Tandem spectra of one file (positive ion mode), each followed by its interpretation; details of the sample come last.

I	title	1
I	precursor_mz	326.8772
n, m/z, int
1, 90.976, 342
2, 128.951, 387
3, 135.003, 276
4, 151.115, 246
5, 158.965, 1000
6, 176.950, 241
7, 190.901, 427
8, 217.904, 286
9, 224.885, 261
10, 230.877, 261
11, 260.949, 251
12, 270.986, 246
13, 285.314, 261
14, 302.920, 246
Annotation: Reads as inorganic or metal-containing ion. A better scan would help confirm this. Estimated probability 0.76. It comes off at 9.8 min.

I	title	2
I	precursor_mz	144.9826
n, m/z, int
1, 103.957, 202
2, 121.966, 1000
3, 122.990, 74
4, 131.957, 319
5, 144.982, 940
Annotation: Probably not a sample metabolite as such: chromium adduct ion, CrC2H7NO3+. Estimated probability 0.86. It comes off at 9.8 min.

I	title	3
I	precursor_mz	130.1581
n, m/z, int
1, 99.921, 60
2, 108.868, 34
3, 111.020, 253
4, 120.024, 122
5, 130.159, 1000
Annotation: Best ion formula, uncertain: C8H20N+. A better scan would help confirm this. It comes off at 9.8 min.

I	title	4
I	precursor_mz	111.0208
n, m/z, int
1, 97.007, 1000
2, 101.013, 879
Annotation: Best ion formula, uncertain: C2H8O3P+. A better scan would help confirm this. It comes off at 9.8 min.

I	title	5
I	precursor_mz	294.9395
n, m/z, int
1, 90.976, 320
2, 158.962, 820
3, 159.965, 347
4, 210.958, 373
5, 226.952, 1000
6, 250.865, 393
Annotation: Reads as inorganic or metal-containing ion. Estimated probability 0.80. It comes off at 9.8 min.

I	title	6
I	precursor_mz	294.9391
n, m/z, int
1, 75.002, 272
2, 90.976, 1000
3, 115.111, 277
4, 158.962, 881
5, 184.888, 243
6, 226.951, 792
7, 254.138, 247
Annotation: Probably not a sample metabolite as such: salt cluster ion, C4O4F6Na3+. Estimated probability 0.97. It comes off at 9.9 min.

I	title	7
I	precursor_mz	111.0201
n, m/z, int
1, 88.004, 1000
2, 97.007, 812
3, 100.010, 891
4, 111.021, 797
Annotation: Best ion formula, uncertain: C2H8O3P+. A better scan would help confirm this. Some main peaks are unassigned, so the spectrum may be mixed. It comes off at 9.9 min.

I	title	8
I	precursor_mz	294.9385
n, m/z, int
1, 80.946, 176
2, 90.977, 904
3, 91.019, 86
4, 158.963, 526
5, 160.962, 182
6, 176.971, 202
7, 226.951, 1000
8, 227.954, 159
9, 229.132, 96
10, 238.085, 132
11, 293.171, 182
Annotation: Probably not a sample metabolite as such: salt cluster ion, C4O4F6Na3+. Estimated probability 0.97. It comes off at 9.9 min.

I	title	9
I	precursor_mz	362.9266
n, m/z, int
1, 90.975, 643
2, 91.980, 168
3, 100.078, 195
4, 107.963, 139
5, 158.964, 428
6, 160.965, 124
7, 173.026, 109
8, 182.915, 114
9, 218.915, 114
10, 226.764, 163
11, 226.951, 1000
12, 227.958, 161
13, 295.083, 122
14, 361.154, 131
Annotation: Reads as inorganic or metal-containing ion. A better scan would help confirm this. Estimated probability 0.76. It comes off at 9.9 min.

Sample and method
Organism or sample type: Homo sapiens
Acquired on: maXis
Sample: time: week 9; clinical group: healthy; method: C18 positive ESI, maXis Q-TOF; material: skin swab, Foot; treatment: personal products resumed
Project: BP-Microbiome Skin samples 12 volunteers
